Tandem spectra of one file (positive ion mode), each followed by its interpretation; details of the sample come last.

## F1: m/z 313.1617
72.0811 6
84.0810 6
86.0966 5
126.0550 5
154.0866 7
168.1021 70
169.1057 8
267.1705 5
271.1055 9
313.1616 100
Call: Low-mass fragments fit 86.0966 C5H12N+, 84.0810 C5H10N+, 72.0811 C4H10N+. No formula scored well. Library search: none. It comes off at 163 s.

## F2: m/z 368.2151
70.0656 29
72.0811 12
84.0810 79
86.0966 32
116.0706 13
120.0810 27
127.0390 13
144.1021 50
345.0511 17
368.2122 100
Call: Tentative composition C22H27FN3O+. A better scan would help confirm this. It comes off at 164 s.
Assigned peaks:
  m/z 70.0656 C4H8N+
  m/z 72.0811 C4H10N+
  m/z 84.0810 C5H10N+
  m/z 86.0966 C5H12N+
  m/z 368.2122 precursor
Ranked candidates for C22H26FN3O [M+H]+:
  CN(C)C1CCN(CCCOc2ccc(-c3ccc(C#N)cc3)cc2F)C1 (31%)
  none of these (69%)

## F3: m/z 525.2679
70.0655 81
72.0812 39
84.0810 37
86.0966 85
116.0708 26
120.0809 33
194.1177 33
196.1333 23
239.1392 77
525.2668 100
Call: Low-mass fragments fit 116.0708 C5H10NO2+, 86.0966 C5H12N+, 84.0810 C5H10N+, 72.0812 C4H10N+, 70.0655 C4H8N+. No formula scored well. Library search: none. It comes off at 158 s.

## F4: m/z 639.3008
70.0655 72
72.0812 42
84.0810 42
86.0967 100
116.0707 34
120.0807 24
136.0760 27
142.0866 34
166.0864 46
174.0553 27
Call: Ion C33H43N4O9+, likely [M+H]+ of C33H42N4O9; structure open. A better scan would help confirm this. It comes off at 155 s.
Assigned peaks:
  m/z 70.0655 C4H8N+
  m/z 72.0812 C4H10N+
  m/z 84.0810 C5H10N+
  m/z 86.0967 C5H12N+
  m/z 116.0707 C5H10NO2+
  m/z 136.0760 C8H10NO+
  m/z 142.0866 C7H12NO2+
  m/z 166.0864 C9H12NO2+
  m/z 174.0553 C10H8NO2+

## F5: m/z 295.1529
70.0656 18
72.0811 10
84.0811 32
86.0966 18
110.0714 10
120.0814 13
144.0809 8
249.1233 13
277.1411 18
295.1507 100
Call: Low-mass fragments fit 144.0809 C10H10N+, 86.0966 C5H12N+, 84.0811 C5H10N+, 72.0811 C4H10N+, 70.0656 C4H8N+. Tentative formulas, best first: C11H24ClN4O3+ 0.21. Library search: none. It comes off at 161 s.

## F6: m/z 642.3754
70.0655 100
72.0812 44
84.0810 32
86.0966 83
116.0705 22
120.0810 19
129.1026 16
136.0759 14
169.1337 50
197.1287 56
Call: Low-mass fragments fit 116.0705 C5H10NO2+, 86.0966 C5H12N+, 84.0810 C5H10N+, 72.0812 C4H10N+, 70.0655 C4H8N+. No formula scored well. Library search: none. It comes off at 155 s.

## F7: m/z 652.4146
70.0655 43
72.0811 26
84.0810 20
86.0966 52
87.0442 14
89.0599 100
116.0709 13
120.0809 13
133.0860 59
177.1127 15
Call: Tentative composition C28H62NO15+. Likely class: Organooxygen compounds. A better scan would help confirm this. It comes off at 157 s.
Assigned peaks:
  m/z 87.0442 C4H7O2+
  m/z 89.0599 C4H9O2+
  m/z 133.0860 C6H13O3+
  m/z 177.1127 C8H17O4+

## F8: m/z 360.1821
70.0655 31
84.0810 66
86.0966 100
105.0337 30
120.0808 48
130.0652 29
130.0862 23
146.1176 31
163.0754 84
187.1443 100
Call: Tentative composition C20H26NO5+. A better scan would help confirm this. It comes off at 162 s.
Assigned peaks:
  m/z 105.0337 C7H5O+
  m/z 163.0754 C10H11O2+

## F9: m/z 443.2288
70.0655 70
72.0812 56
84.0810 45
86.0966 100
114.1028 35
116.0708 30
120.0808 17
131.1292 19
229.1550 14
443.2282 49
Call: Low-mass fragments fit 131.1292 C5H15N4+, 116.0708 C5H10NO2+, 86.0966 C5H12N+, 84.0810 C5H10N+, 72.0812 C4H10N+, 70.0655 C4H8N+. Tentative formulas, best first: C23H31N4O5+ 0.18. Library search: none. It comes off at 155 s.

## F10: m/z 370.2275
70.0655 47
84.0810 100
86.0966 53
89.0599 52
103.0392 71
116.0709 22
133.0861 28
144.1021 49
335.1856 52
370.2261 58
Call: Low-mass fragments fit 116.0709 C5H10NO2+, 103.0392 C4H7O3+, 89.0599 C4H9O2+, 86.0966 C5H12N+, 84.0810 C5H10N+, 70.0655 C4H8N+. No formula scored well. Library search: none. It comes off at 168 s.

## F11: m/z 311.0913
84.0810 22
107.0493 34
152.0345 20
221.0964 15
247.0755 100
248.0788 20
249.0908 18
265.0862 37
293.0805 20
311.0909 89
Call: Mass differences fit H2O to 293.0805, CH2O2 to 265.0862, CH2O2 + H2O to 247.0755. Low-mass fragments fit 84.0810 C5H10N+. Tentative formulas, best first: C10H19N2O7S+ 0.25. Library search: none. It comes off at 162 s.

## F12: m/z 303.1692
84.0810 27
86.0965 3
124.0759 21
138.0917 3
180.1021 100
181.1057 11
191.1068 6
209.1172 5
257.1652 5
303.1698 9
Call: Tentative composition C17H23N2O3+. It comes off at 160 s.
Assigned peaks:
  m/z 84.0810 C5H10N+
  m/z 124.0759 C7H10NO+
  m/z 180.1021 C10H14NO2+
  m/z 191.1068 C12H15O2+
  m/z 209.1172 C12H17O3+
  m/z 257.1652 C16H21N2O+
  m/z 303.1698 precursor

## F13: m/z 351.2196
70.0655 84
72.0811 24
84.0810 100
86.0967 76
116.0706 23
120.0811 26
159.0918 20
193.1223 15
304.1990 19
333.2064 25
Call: Low-mass fragments fit 159.0918 C10H11N2+, 116.0706 C5H10NO2+, 86.0967 C5H12N+, 84.0810 C5H10N+, 72.0811 C4H10N+, 70.0655 C4H8N+. Tentative formulas, best first: C19H32N2O2P+ 0.12. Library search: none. It comes off at 161 s.

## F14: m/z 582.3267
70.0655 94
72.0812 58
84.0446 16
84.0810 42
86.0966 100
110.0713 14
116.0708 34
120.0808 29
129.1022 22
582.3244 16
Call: Low-mass fragments fit 116.0708 C5H10NO2+, 86.0966 C5H12N+, 84.0810 C5H10N+, 84.0446 C4H6NO+, 72.0812 C4H10N+, 70.0655 C4H8N+. No formula scored well. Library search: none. It comes off at 162 s.

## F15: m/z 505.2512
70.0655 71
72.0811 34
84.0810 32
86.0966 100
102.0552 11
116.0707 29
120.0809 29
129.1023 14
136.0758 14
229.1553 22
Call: The ion is C22H41N4O5S2+. Likely class: Carboxylic acids and derivatives. A better scan would help confirm this. It comes off at 156 s.
Assigned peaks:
  m/z 70.0655 C4H8N+
  m/z 72.0811 C4H10N+
  m/z 84.0810 C5H10N+
  m/z 86.0966 C5H12N+
  m/z 102.0552 C4H8NO2+
  m/z 116.0707 C5H10NO2+
  m/z 136.0758 C8H10NO+
  m/z 229.1553 C11H21N2O3+

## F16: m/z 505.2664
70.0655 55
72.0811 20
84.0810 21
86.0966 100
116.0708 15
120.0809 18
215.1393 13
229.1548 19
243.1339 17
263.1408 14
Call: Ion C25H37N4O7+, likely [M+H]+ of C25H36N4O7; structure open. It comes off at 149 s.
Assigned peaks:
  m/z 70.0655 C4H8N+
  m/z 72.0811 C4H10N+
  m/z 84.0810 C5H10N+
  m/z 86.0966 C5H12N+
  m/z 116.0708 C5H10NO2+
  m/z 215.1393 C10H19N2O3+
  m/z 229.1548 C11H21N2O3+
  m/z 243.1339 C11H19N2O4+
  m/z 263.1408 C14H19N2O3+

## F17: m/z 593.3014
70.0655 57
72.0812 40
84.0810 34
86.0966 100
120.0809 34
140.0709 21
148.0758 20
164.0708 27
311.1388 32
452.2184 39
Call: Tentative composition C32H41N4O7+. A better scan would help confirm this. It comes off at 163 s.
Assigned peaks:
  m/z 70.0655 C4H8N+
  m/z 72.0812 C4H10N+
  m/z 84.0810 C5H10N+
  m/z 86.0966 C5H12N+
  m/z 140.0709 C7H10NO2+
  m/z 148.0758 C9H10NO+
  m/z 164.0708 C9H10NO2+
  m/z 311.1388 C18H19N2O3+
  m/z 452.2184 C25H30N3O5+

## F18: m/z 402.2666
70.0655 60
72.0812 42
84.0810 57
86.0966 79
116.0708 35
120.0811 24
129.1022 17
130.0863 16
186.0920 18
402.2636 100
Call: Low-mass fragments fit 116.0708 C5H10NO2+, 86.0966 C5H12N+, 84.0810 C5H10N+, 72.0812 C4H10N+, 70.0655 C4H8N+. No formula scored well. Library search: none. It comes off at 160 s.

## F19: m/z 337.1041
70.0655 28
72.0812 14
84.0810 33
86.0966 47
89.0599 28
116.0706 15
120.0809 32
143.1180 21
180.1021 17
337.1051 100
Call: Low-mass fragments fit 116.0706 C5H10NO2+, 89.0599 C4H9O2+, 86.0966 C5H12N+, 84.0810 C5H10N+, 72.0812 C4H10N+, 70.0655 C4H8N+. Tentative formulas, best first: C15H17N2O7+ 0.13. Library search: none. It comes off at 154 s.

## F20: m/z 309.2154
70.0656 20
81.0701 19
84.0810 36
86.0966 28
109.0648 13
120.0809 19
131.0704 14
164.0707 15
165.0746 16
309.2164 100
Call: Low-mass fragments fit 86.0966 C5H12N+, 84.0810 C5H10N+, 81.0701 C6H9+, 70.0656 C4H8N+. Tentative formulas, best first: C17H29N2O3+ 0.13. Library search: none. It comes off at 150 s.

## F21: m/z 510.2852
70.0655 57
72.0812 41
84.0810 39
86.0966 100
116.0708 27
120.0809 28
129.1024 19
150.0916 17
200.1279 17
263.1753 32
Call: Low-mass fragments fit 116.0708 C5H10NO2+, 86.0966 C5H12N+, 84.0810 C5H10N+, 72.0812 C4H10N+, 70.0655 C4H8N+. No formula scored well. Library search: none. It comes off at 155 s.

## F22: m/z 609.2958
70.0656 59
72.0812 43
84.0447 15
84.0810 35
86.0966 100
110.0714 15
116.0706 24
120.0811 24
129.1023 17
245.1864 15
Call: Low-mass fragments fit 116.0706 C5H10NO2+, 86.0966 C5H12N+, 84.0810 C5H10N+, 84.0447 C4H6NO+, 72.0812 C4H10N+, 70.0656 C4H8N+. No formula scored well. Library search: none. It comes off at 154 s.

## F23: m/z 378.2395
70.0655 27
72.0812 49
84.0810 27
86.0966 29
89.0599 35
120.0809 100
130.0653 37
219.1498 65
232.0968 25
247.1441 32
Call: Tentatively Val-Ile-Phe, CCC(C)C(NC(=O)C(N)C(C)C)C(=O)NC(Cc1ccccc1)C(=O)O or a related isomer (C20H31N3O4, [M+H]+). Likely class: Polypeptides. A better scan would help confirm this. It comes off at 165 s.
Assigned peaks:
  m/z 70.0655 C4H8N+
  m/z 72.0812 C4H10N+
  m/z 84.0810 C5H10N+
  m/z 86.0966 C5H12N+
  m/z 130.0653 C9H8N+
  m/z 219.1498 C13H19N2O+
  m/z 232.0968 C13H14NO3+
  m/z 247.1441 C14H19N2O2+
Ranked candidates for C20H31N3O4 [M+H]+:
  Val-Leu-Phe, CC(C)CC(NC(=O)C(N)C(C)C)C(=O)NC(Cc1ccccc1)C(=O)O (15%)
  Val-Ile-Phe, CCC(C)C(NC(=O)C(N)C(C)C)C(=O)NC(Cc1ccccc1)C(=O)O (6%)
  none of these (79%)

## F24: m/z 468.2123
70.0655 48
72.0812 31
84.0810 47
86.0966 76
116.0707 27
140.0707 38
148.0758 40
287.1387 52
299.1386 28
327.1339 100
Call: Tentative composition C23H31N3NaO6+. This ion alone may not settle the call. It comes off at 154 s.
Assigned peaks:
  m/z 70.0655 C4H8N+
  m/z 72.0812 C4H10N+
  m/z 84.0810 C5H10N+
  m/z 86.0966 C5H12N+
  m/z 116.0707 C5H10NO2+
  m/z 140.0707 C7H10NO2+
  m/z 148.0758 C9H10NO+

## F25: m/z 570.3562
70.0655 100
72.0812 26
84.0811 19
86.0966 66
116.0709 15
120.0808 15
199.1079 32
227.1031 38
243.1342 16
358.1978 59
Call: Low-mass fragments fit 116.0709 C5H10NO2+, 86.0966 C5H12N+, 84.0811 C5H10N+, 72.0812 C4H10N+, 70.0655 C4H8N+. No formula scored well. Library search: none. It comes off at 160 s.

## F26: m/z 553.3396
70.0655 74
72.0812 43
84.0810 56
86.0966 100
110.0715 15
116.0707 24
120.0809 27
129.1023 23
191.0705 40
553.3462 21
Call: Ion C31H45N4O5+, likely [M+H]+ of C31H44N4O5; structure open. A better scan would help confirm this. It comes off at 163 s.
Assigned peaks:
  m/z 70.0655 C4H8N+
  m/z 72.0812 C4H10N+
  m/z 84.0810 C5H10N+
  m/z 86.0966 C5H12N+
  m/z 110.0715 C5H8N3+
  m/z 116.0707 C5H10NO2+
  m/z 191.0705 C11H11O3+

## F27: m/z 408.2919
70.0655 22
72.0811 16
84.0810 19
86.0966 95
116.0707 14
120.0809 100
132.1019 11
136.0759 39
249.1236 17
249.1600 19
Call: Low-mass fragments fit 116.0707 C5H10NO2+, 86.0966 C5H12N+, 84.0810 C5H10N+, 72.0811 C4H10N+, 70.0655 C4H8N+. No formula scored well. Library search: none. It comes off at 155 s.

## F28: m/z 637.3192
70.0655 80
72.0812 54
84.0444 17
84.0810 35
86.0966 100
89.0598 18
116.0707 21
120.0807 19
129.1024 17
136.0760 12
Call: Low-mass fragments fit 116.0707 C5H10NO2+, 89.0598 C4H9O2+, 86.0966 C5H12N+, 84.0810 C5H10N+, 84.0444 C4H6NO+, 72.0812 C4H10N+, 70.0655 C4H8N+. No formula scored well. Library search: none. It comes off at 151 s.

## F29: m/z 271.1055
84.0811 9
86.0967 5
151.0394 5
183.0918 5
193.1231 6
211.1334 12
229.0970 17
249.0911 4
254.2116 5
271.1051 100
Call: Ion C13H16N2NaO3+, likely [M+Na]+ of C13H16N2O3; structure open. This ion alone may not settle the call. It comes off at 164 s.
Assigned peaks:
  m/z 84.0811 C5H10N+
  m/z 86.0967 C5H12N+
  m/z 151.0394 C8H7O3+
  m/z 183.0918 C12H11N2+
  m/z 229.0970 C13H13N2O2+
  m/z 271.1051 precursor

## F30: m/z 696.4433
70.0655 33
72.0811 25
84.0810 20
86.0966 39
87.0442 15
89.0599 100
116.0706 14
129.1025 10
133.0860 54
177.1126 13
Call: Tentative composition C30H66NO16+. It comes off at 159 s.
Assigned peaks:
  m/z 87.0442 C4H7O2+
  m/z 89.0599 C4H9O2+
  m/z 133.0860 C6H13O3+
  m/z 177.1126 C8H17O4+

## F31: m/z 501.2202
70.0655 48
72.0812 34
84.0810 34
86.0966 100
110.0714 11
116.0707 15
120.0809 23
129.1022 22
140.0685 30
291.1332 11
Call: Low-mass fragments fit 116.0707 C5H10NO2+, 86.0966 C5H12N+, 84.0810 C5H10N+, 72.0812 C4H10N+, 70.0655 C4H8N+. No formula scored well. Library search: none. It comes off at 157 s.

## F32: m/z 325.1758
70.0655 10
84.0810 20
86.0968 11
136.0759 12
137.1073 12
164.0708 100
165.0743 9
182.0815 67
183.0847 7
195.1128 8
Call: Tentative composition C16H25N2O5+. The call may need more than this one scan. It comes off at 157 s.
Assigned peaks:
  m/z 70.0655 C4H8N+
  m/z 84.0810 C5H10N+
  m/z 86.0968 C5H12N+
  m/z 136.0759 C8H10NO+
  m/z 137.1073 C8H13N2+
  m/z 164.0708 C9H10NO2+
  m/z 182.0815 C9H12NO3+
  m/z 195.1128 C10H15N2O2+

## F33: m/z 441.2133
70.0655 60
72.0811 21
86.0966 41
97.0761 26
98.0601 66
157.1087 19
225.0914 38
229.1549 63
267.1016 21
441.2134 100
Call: Ion C23H29N4O5+, likely [M+H]+ of C23H28N4O5; structure open. It comes off at 152 s.
Assigned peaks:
  m/z 70.0655 C4H8N+
  m/z 72.0811 C4H10N+
  m/z 86.0966 C5H12N+
  m/z 97.0761 C5H9N2+
  m/z 98.0601 C5H8NO+
  m/z 157.1087 C6H13N4O+
  m/z 225.0914 C15H13O2+
  m/z 229.1549 C11H21N2O3+
  m/z 267.1016 C17H15O3+
  m/z 441.2134 precursor
Ranked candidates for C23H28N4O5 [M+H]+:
  N=C(N)NCCCCNC(=O)C1c2cc(CCC(=O)O)ccc2OC1c1ccc(O)cc1 (in silico) (13%)
  N=C(N)NCCCCNC(=O)C1C(c2ccc(O)cc2)C(C(=O)O)C1c1ccc(O)cc1 (in silico) (3%)
  none of these (84%)

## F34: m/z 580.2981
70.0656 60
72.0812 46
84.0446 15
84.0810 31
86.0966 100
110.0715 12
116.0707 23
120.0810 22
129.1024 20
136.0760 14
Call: Low-mass fragments fit 116.0707 C5H10NO2+, 86.0966 C5H12N+, 84.0810 C5H10N+, 84.0446 C4H6NO+, 72.0812 C4H10N+, 70.0656 C4H8N+. No formula scored well. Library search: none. It comes off at 159 s.

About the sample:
Source: Mus musculus
Acquired on: Q Exactive
Material: feces
Strain: C57BL/6N
Method: C18 UHPLC, Q Exactive, positive mode
Project: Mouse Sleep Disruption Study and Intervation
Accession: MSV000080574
